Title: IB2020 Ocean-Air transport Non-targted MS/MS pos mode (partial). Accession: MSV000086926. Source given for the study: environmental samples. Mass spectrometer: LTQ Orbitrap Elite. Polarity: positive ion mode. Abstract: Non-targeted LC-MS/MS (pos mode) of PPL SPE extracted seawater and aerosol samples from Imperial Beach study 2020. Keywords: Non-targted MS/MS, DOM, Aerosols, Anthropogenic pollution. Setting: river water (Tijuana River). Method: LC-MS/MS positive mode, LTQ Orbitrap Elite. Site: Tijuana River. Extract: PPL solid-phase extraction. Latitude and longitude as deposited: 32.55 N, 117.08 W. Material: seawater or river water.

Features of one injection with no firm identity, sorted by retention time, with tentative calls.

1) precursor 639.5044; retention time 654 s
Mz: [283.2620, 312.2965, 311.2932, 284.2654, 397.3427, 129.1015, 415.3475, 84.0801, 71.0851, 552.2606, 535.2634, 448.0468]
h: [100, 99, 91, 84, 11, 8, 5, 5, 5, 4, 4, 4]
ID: Best ion formula, uncertain: C34H71O10+. This ion alone may not settle the call.

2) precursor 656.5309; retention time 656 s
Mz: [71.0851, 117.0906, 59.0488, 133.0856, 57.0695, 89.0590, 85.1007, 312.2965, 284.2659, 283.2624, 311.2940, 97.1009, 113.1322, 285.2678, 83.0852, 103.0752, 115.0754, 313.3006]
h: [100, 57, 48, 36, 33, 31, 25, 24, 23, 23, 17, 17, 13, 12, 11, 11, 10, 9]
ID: C34H74NO10+; most likely C34H70O10 as [M+NH4]+. No structure assigned.
Annotated peaks: 57.0695 C4H9+ | 59.0488 C3H7O+ | 71.0851 C5H11+ | 83.0852 C6H11+ | 85.1007 C6H13+ | 97.1009 C7H13+ | 103.0752 C5H11O2+ | 113.1322 C8H17+ | 115.0754 C6H11O2+ | 117.0906 C6H13O2+ | 283.2624 C18H35O2+ | 311.2940 C20H39O2+
Structure candidates for C34H70O10 [M+NH4]+, most likely first: CCCCCCCCCCCCCCCCOCCOCCOCCOCCOCCOCCOCCOCCOCCO, p=0.30 | CCCCCCCCOCCOCCOCCOCCOCCOCCOCCOCCOCCOCCCCCCCC, p=0.03 | something else, p=0.67

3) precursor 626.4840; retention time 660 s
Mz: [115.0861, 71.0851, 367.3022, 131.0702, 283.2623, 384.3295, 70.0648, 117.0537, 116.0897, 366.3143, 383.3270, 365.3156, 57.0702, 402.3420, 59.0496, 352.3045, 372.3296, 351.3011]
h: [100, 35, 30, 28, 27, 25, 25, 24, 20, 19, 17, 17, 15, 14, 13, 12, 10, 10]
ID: Composition C32H68NO10+; not identified further.

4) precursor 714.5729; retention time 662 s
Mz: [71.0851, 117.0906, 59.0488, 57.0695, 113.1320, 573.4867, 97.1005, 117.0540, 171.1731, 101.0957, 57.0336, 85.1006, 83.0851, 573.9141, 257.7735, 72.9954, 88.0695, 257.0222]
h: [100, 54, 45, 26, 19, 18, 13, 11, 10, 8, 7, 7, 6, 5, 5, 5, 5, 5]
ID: C37H80NO11+; most likely C37H76O11 as [M+NH4]+. No structure assigned. Likely class: Organooxygen compounds.
Annotated peaks: 57.0336 C3H5O+ | 57.0695 C4H9+ | 59.0488 C3H7O+ | 71.0851 C5H11+ | 83.0851 C6H11+ | 85.1006 C6H13+ | 97.1005 C7H13+ | 101.0957 C6H13O+ | 113.1320 C8H17+ | 117.0540 C5H9O3+ | 117.0906 C6H13O2+ | 171.1731 C11H23O+

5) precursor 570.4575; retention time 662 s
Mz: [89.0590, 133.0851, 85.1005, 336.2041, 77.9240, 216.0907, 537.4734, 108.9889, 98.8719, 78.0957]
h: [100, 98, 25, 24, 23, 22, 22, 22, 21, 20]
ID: Best ion formula, uncertain: C29H64NO9+.
Annotated peaks: 85.1005 C6H13+ | 89.0590 C4H9O2+ | 133.0851 C6H13O3+

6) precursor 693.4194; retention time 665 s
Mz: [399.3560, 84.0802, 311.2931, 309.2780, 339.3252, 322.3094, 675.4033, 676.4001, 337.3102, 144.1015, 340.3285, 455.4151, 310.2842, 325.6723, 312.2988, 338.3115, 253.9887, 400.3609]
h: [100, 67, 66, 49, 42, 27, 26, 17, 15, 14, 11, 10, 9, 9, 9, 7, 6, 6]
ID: By mass alone: 144.1015 C7H14NO2+, 84.0802 C5H10N+. Possible markers: 84.0802 (lysine or pipecolate immonium). No formula scored well. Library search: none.

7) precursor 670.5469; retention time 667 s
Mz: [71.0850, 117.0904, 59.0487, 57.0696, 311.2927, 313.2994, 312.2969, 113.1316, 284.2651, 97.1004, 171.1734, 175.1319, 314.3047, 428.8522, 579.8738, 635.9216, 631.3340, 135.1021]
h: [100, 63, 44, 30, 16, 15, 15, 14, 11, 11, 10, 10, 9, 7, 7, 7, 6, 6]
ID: C35H76NO10+; most likely C35H72O10 as [M+NH4]+. No structure assigned.
Annotated peaks: 57.0696 C4H9+ | 59.0487 C3H7O+ | 71.0850 C5H11+ | 97.1004 C7H13+ | 113.1316 C8H17+ | 117.0904 C6H13O2+ | 171.1734 C11H23O+ | 175.1319 C9H19O3+ | 311.2927 C20H39O2+ | 314.3047 C19H40NO2+
Structure candidates for C35H72O10 [M+NH4]+, most likely first: CCCCCCCCOCC(C)OCC(C)OCC(C)OCC(C)OCC(C)OCC(C)OCC(C)OCC(C)OCC(C)O (in silico), p=0.13 | something else, p=0.87

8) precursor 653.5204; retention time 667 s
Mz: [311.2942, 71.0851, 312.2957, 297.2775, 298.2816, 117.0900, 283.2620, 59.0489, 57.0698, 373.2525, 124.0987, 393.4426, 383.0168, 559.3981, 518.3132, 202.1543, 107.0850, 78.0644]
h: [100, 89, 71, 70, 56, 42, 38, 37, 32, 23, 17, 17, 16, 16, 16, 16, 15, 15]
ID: Best ion formula, uncertain: C35H73O10+. This scan alone may not settle the call.

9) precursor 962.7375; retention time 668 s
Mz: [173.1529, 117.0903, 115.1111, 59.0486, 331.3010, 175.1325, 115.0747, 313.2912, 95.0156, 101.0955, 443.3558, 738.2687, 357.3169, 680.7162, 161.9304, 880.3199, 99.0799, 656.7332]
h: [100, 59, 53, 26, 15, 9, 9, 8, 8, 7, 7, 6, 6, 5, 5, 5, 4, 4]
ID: By mass alone: 173.1529 C10H21O2+, 117.0903 C6H13O2+, 115.1111 C7H15O+, 115.0747 C6H11O2+, 101.0955 C6H13O+, 59.0486 C3H7O+. No formula scored well. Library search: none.

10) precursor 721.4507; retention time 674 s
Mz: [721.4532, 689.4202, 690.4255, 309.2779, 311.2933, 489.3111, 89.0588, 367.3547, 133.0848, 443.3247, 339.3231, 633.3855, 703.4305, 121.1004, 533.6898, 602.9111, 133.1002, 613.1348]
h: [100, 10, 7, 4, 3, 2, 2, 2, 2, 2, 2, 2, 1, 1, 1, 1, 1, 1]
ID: Mass differences fit CH4O to 689.4202. By mass alone: 133.1002 C10H13+, 121.1004 C9H13+, 89.0588 C4H9O2+. Possible markers: 89.0588 (polyethylene glycol unit). No formula scored well. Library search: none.

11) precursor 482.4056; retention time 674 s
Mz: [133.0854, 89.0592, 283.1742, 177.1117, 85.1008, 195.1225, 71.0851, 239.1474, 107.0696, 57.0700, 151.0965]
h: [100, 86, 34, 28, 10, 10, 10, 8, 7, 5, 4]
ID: C25H56NO7+; most likely C25H52O7 as [M+NH4]+. No structure assigned.
Annotated peaks: 57.0700 C4H9+ | 71.0851 C5H11+ | 85.1008 C6H13+ | 107.0696 C4H11O3+ | 151.0965 C6H15O4+ | 195.1225 C8H19O5+ | 239.1474 C10H23O6+ | 283.1742 C12H27O7+ (C13H29N lost)
Structure candidates for C25H52O7 [M+NH4]+, most likely first: CCCCCCCCCCCCCOCCOCCOCCOCCOCCOCCO, p=0.27 | CCCCCCCCCCCC(C)OCCOCCOCCOCCOCCOCCO (in silico), p=0.08 | something else, p=0.65

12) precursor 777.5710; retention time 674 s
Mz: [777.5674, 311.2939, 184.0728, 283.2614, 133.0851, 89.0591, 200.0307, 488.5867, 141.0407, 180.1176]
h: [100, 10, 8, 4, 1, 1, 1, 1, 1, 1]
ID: By mass alone: 133.0851 C6H13O3+, 89.0591 C4H9O2+. No formula scored well. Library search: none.

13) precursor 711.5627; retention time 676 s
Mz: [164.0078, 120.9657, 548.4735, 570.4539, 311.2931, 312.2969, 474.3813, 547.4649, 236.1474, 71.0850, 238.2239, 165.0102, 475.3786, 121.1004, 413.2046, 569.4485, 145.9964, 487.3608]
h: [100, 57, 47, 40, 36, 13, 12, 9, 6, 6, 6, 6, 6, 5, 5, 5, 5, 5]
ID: Best ion formula, uncertain: C38H79O11+. This ion alone may not settle the call. Much of the strong signal is not assigned to this ion.

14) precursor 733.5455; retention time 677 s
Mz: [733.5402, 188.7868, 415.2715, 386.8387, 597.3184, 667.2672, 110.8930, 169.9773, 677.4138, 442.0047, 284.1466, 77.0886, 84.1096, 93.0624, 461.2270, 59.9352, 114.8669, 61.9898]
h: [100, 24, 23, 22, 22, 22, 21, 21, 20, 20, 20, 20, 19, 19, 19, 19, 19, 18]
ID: Best ion formula, uncertain: C38H78NaO11+. This ion alone may not settle the call. Much of the strong signal is not assigned to this ion.

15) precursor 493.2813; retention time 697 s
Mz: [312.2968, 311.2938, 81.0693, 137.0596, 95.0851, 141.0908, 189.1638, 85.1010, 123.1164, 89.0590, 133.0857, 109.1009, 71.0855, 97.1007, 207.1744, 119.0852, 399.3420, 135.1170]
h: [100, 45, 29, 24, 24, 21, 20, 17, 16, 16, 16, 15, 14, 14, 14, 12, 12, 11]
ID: C22H46NaO8S+; most likely C22H46O8S as [M+Na]+. No structure assigned. This scan alone may not settle the call.
Annotated peaks: 71.0855 C5H11+ | 81.0693 C6H9+ | 85.1010 C6H13+ | 89.0590 C4H9O2+ | 95.0851 C7H11+ | 97.1007 C7H13+ | 109.1009 C8H13+ | 119.0852 C9H11+ | 123.1164 C9H15+ | 133.0857 C6H13O3+ | 135.1170 C10H15+ | 137.0596 C8H9O2+ | 141.0908 C8H13O2+ | 189.1638 C14H21+ | 207.1744 C14H23O+ | 311.2938 C20H39O2+ (C2H7NaO6S lost)

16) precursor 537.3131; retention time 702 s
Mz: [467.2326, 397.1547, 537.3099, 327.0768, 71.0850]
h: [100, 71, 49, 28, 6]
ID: Best ion formula, uncertain: C33H46O4P+.
Annotated peaks: 71.0850 C5H11+ | 327.0768 C18H16O4P+ | 397.1547 C23H26O4P+ (C10H20 lost) | 467.2326 C28H36O4P+ (C5H10 lost) | 537.3099 C33H46O4P+ (precursor)
Structure candidates for C33H45O4P [M+H]+, most likely first: tris[4-(2-methylbutan-2-yl)phenyl] phosphate, CCC(C)(C)c1ccc(OP(=O)(Oc2ccc(C(C)(C)CC)cc2)Oc2ccc(C(C)(C)CC)cc2)cc1, p=0.36 | tris[2-(2-methylbutan-2-yl)phenyl] phosphate, CCC(C)(C)c1ccccc1OP(=O)(Oc1ccccc1C(C)(C)CC)Oc1ccccc1C(C)(C)CC, p=0.10 | tris(2-pentylphenyl) phosphate, CCCCCc1ccccc1OP(=O)(Oc1ccccc1CCCCC)Oc1ccccc1CCCCC, p=0.04 | tris(4-pentylphenyl) phosphate, CCCCCc1ccc(OP(=O)(Oc2ccc(CCCCC)cc2)Oc2ccc(CCCCC)cc2)cc1, p=0.04 | something else, p=0.46

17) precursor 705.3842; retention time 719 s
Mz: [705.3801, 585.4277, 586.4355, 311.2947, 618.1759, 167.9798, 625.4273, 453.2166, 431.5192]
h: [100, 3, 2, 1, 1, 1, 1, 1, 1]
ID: Best ion formula, uncertain: C36H58NaO12+. This scan alone may not settle the call.

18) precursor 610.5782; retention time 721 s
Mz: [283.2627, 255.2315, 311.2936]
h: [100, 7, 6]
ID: Best ion formula, uncertain: C38H76NO4+.
Annotated peaks: 255.2315 C16H31O2+ | 283.2627 C18H35O2+ | 311.2936 C20H39O2+
Structure candidates for C38H76NO4 [M]+, most likely first: bis(2-hexadecanoyloxyethyl)-dimethylazanium, CCCCCCCCCCCCCCCC(=O)OCC[N+](C)(C)CCOC(=O)CCCCCCCCCCCCCCC, p=0.36 | something else, p=0.64

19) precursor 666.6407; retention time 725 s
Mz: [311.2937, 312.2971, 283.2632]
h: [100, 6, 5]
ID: Best ion formula, uncertain: C42H84NO4+.
Annotated peaks: 311.2937 C20H39O2+
Structure candidates for C42H84NO4 [M]+, most likely first: dimethylbis[2-(octadecanoyloxy)ethyl]azanium, CCCCCCCCCCCCCCCCCC(=O)OCC[N+](C)(C)CCOC(=O)CCCCCCCCCCCCCCCCC, p=0.30 | something else, p=0.70

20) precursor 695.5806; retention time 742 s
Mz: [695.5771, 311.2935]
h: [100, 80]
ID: Formula candidates: C46H79O2S+ (score 0.54, explains 83%); C42H79O7+ (score 0.16, explains 83%). The first would be C46H78O2S as [M+H]+. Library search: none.

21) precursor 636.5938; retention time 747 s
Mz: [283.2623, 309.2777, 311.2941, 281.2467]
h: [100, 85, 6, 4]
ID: C40H78NO4+; most likely C40H78NO4 as [M]+. No structure assigned. Likely class: Fatty Acyls.
Annotated peaks: 281.2467 C18H33O2+ | 283.2623 C18H35O2+ | 309.2777 C20H37O2+ | 311.2941 C20H39O2+
Structure candidates for C40H78NO4 [M]+, most likely first: CCCCCCCCC=CCCCCCCCC(=O)OCC[N+](C)(C)CCOC(=O)CCCCCCCCCCCCCCC (in silico), p=0.21 | something else, p=0.79

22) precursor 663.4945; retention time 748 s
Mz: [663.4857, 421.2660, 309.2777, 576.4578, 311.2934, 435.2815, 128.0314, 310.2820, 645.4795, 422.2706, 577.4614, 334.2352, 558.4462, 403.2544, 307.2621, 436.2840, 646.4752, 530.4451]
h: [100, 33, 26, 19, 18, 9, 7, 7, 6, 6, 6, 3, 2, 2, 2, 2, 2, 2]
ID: C36H68N2NaO7+; most likely C36H68N2O7 as [M+Na]+. No structure assigned.
Annotated peaks: 128.0314 C3H7NNaO3+ | 307.2621 C20H35O2+ | 309.2777 C20H37O2+ | 311.2934 C20H39O2+ | 403.2544 C21H36N2NaO4+ | 421.2660 C21H38N2NaO5+ | 435.2815 C22H40N2NaO5+ | 558.4462 C33H61NNaO4+ (C3H7NO3 lost) | 576.4578 C33H63NNaO5+ (C3H5NO2 lost) | 645.4795 C36H66N2NaO6+ (H2O lost) | 663.4857 C36H68N2NaO7+ (precursor)
Structure candidates for C36H68N2O7 [M+Na]+, most likely first: CC(C)CCCCCCCCCCCC(=O)OC(CCCCCCCCCCC(C)C)CC(=O)NCC(=O)NC(CO)C(=O)O, p=0.15 | CC(C)CCCCCCCCCCCC(CC(=O)NCC(=O)NC(CO)C(=O)O)OC(=O)CCCCCCCCCCC(C)C (in silico), p=0.06 | Topostin D (D640), CCCCCCCCCCCCCC(CC(=O)NCC(=O)NC(CO)C(=O)O)OC(=O)CCCCCCCCCCCC(C)C, p=0.05 | NAGlySer 15:0/16:0, CCCCCCCCCCCCCCC(=O)OC(CCCCCCCC)CCCCCCC(=O)NCC(=O)NC(CO)C(=O)O, p=0.05 | CCCCCCCCCCCCCC(=O)OC(CCCCCCCC)CCCCCCCC(=O)NCC(=O)NC(CO)C(=O)O, p=0.04 | something else, p=0.65

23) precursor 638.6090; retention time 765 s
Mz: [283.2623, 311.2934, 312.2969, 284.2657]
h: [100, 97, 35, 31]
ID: Best ion formula, uncertain: C40H80NO4+.
Annotated peaks: 283.2623 C18H35O2+ | 311.2934 C20H39O2+

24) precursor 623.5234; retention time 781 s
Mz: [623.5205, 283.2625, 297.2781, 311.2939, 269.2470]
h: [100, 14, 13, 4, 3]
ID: Best ion formula, uncertain: C36H72NaO6+. This ion alone may not settle the call.
Annotated peaks: 269.2470 C17H33O2+ | 283.2625 C18H35O2+ | 297.2781 C19H37O2+ | 311.2939 C20H39O2+ | 623.5205 C36H72NaO6+ (precursor)

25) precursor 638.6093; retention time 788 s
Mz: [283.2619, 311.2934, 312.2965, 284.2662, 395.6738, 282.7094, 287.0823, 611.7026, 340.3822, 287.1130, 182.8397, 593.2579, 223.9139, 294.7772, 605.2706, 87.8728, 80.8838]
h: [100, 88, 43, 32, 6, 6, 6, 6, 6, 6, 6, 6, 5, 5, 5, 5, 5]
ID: Best ion formula, uncertain: C40H80NO4+. This scan alone may not settle the call.
Annotated peaks: 283.2619 C18H35O2+ | 311.2934 C20H39O2+
